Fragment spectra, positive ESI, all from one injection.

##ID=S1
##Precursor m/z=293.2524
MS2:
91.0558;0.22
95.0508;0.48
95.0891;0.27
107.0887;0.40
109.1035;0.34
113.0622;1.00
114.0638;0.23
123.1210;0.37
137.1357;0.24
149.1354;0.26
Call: Fragments with one fitting formula: 95.0508 C6H7O+. Observed at 10.2 min.

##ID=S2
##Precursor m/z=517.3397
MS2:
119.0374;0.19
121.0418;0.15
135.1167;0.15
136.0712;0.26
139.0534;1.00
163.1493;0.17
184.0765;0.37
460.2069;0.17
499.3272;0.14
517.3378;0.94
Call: Candidate ion formulas, none certain: C28H45N4O5+ 0.09. Neutral losses: H2O to 499.3272. Fragments with one fitting formula: 163.1493 C12H19+. Observed at 8.8 min.

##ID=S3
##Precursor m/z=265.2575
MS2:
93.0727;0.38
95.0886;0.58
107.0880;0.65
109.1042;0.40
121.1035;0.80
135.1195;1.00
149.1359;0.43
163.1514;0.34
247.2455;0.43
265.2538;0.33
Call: Neutral losses: H2O to 247.2455. Observed at 10.3 min.

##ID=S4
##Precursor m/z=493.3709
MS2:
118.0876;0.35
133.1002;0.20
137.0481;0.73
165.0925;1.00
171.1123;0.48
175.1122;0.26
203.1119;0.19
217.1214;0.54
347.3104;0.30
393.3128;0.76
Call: Neutral losses: C6H10O4 to 347.3104. Fragments with one fitting formula: 118.0876 C5H12NO2+. Observed at 9.6 min.

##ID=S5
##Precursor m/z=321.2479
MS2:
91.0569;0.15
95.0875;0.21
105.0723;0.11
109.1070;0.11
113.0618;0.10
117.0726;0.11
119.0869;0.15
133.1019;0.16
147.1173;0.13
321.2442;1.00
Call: Unknown. Observed at 10.8 min.

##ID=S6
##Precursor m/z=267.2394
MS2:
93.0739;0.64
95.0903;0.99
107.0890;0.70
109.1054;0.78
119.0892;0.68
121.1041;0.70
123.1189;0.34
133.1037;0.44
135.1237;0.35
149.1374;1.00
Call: No annotation. Observed at 8.0 min.

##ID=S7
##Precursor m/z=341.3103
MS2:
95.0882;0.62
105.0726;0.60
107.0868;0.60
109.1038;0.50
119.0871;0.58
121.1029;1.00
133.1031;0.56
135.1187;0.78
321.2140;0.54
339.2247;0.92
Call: Fragments with one fitting formula: 135.1187 C10H15+, 121.1029 C9H13+, 107.0868 C8H11+. Observed at 10.6 min.

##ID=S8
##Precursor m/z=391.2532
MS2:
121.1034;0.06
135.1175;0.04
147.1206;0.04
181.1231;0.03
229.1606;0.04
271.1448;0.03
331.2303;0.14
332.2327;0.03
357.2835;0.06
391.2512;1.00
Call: Neutral losses: C2H4O2 to 331.2303. Fragments with one fitting formula: 135.1175 C10H15+. Observed at 10.2 min.

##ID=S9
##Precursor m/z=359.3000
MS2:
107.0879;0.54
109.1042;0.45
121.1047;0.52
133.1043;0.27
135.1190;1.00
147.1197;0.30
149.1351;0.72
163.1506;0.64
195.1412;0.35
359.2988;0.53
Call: Unassigned. Observed at 9.8 min.

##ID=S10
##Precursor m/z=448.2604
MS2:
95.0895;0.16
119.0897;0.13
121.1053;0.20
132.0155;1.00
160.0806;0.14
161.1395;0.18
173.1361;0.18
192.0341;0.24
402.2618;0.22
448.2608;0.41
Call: Fragments with one fitting formula: 161.1395 C6H17N4O+. Observed at 8.5 min.

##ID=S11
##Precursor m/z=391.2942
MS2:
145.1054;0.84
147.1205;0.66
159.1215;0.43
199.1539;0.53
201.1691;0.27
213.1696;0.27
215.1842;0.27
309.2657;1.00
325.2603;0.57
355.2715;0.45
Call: Neutral losses: 2 H2O to 355.2715. Observed at 8.1 min.

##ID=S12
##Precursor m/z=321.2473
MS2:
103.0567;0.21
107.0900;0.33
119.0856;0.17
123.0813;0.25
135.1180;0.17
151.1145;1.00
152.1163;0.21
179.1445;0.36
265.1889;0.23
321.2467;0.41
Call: Fragments with one fitting formula: 135.1180 C10H15+. Observed at 9.5 min.

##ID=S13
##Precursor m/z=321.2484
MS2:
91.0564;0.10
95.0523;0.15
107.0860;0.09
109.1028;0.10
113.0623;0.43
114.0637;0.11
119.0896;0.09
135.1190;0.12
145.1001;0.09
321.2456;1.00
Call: Fragments with one fitting formula: 109.1028 C8H13+, 107.0860 C8H11+. Observed at 10.7 min.

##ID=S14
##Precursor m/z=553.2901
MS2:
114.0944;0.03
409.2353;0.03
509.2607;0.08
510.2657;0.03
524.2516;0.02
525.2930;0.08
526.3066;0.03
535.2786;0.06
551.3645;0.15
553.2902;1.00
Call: Neutral losses: H2O to 535.2786, CO to 525.2930. Observed at 10.2 min.

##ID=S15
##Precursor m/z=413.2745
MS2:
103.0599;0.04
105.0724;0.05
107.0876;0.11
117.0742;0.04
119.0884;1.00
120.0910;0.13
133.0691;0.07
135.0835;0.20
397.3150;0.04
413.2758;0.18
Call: Best ion formula, uncertain: C23H38N2NaO3+. This ion alone may not settle the call. Much of the strong signal is not assigned to this ion. Observed at 8.6 min.

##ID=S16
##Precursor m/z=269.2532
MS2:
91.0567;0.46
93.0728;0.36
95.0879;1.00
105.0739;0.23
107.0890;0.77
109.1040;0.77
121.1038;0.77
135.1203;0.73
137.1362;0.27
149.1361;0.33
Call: Not annotated. Observed at 9.1 min.

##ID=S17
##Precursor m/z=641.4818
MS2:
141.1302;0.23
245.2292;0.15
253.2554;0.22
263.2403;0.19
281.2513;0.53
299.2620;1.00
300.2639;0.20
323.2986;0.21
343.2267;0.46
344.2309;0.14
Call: Unassigned. Observed at 10.8 min.

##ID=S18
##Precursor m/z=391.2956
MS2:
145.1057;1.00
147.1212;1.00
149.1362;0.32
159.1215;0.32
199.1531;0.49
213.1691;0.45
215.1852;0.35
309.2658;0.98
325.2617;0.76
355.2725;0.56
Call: Neutral losses: 2 H2O to 355.2725. Observed at 8.0 min.

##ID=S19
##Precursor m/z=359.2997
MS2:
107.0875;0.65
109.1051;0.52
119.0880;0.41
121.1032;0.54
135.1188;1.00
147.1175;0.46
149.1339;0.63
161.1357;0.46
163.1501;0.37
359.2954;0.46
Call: Fragments with one fitting formula: 163.1501 C12H19+, 149.1339 C11H17+, 135.1188 C10H15+, 107.0875 C8H11+. Observed at 10.2 min.

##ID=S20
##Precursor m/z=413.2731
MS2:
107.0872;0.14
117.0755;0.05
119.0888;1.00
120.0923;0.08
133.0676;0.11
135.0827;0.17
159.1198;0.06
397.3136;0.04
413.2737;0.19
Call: Best ion formula, uncertain: C23H38N2NaO3+. This ion alone may not settle the call. Much of the strong signal is not assigned to this ion. Observed at 8.6 min.

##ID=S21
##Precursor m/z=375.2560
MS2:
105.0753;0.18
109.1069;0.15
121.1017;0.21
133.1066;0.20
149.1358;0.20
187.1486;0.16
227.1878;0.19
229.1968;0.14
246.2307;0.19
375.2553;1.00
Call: Best ion formula, uncertain: C23H35O4+. A better scan would help confirm this. Much of the strong signal is not assigned to this ion. Observed at 10.1 min.

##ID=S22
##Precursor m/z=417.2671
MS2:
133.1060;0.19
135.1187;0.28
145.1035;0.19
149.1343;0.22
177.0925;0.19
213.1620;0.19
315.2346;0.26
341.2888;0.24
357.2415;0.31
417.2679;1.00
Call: Best ion formula, uncertain: C25H37O5+. A better scan would help confirm this. Observed at 9.8 min.

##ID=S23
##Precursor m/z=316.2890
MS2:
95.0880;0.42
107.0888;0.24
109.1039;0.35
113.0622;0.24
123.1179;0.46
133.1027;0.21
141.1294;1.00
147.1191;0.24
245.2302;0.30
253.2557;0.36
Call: Not annotated. Observed at 10.8 min.

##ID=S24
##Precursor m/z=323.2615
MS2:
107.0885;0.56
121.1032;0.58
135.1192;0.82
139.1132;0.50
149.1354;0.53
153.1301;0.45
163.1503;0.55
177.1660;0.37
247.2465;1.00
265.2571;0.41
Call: Best ion formula, uncertain: C20H35O3+. A better scan would help confirm this. Much of the strong signal is not assigned to this ion. Observed at 10.3 min.

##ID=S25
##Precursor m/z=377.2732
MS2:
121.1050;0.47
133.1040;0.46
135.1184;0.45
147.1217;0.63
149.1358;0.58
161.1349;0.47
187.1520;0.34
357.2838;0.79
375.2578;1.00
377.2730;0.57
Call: Best ion formula, uncertain: C23H37O4+. A better scan would help confirm this. Much of the strong signal is not assigned to this ion. Observed at 8.7 min.

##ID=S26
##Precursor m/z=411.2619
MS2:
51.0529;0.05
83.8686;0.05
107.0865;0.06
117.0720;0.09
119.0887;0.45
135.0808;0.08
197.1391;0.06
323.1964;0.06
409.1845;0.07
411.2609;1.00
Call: Fragments with one fitting formula: 107.0865 C8H11+. Observed at 8.0 min.

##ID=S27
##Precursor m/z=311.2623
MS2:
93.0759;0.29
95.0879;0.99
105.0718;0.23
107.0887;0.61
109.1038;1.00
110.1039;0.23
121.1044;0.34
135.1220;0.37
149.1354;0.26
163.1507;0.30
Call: Not annotated. Observed at 10.1 min.

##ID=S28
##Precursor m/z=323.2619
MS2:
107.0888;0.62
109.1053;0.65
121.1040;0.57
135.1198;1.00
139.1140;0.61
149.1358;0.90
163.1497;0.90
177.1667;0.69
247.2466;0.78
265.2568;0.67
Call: Best ion formula, uncertain: C20H35O3+. A better scan would help confirm this. Much of the strong signal is not assigned to this ion. Observed at 10.4 min.

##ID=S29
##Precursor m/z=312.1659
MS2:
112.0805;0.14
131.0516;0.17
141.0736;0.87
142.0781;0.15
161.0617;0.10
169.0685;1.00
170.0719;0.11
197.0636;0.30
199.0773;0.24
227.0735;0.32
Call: Best ion formula, uncertain: C16H26NO3S+. (p = 0.63). Observed at 8.5 min.
Peak formulas, by exact mass: 131.0516 C6H11OS+ | 141.0736 C8H13S+ | 169.0685 C9H13OS+ | 197.0636 C10H13O2S+ | 199.0773 C10H15O2S+ | 227.0735 C11H15O3S+ (C5H11N lost)

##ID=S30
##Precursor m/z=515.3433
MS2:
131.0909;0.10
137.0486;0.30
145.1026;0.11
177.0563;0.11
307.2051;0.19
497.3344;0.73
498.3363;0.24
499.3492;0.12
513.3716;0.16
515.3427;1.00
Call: Neutral losses: H2O to 497.3344. Observed at 9.4 min.

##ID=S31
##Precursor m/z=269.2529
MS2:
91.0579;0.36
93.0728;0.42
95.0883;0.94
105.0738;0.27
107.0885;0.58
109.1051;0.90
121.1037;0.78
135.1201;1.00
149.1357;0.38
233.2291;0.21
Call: No annotation. Observed at 9.1 min.

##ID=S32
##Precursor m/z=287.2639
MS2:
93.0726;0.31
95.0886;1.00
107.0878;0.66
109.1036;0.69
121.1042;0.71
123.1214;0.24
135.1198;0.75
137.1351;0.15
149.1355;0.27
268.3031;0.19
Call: No confident match or formula. Observed at 9.1 min.

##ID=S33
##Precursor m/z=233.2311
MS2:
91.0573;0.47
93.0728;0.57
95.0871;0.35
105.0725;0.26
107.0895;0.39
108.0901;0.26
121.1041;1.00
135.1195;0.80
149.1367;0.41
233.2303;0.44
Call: Unknown. Observed at 9.1 min.

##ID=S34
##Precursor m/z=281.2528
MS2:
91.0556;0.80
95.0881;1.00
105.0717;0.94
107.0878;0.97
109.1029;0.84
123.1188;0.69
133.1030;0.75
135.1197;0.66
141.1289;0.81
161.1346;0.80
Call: Possibly a dimer of the ion at 141.1289. Observed at 10.7 min.

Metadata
Species: Homo sapiens
MS platform: maXis
Study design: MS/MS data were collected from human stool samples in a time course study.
This injection: material: stool; method: maXis instrument, MS/MS
Data set: Human Stool Study from Human Stool
Keywords: Human, Time Course, Stool
MassIVE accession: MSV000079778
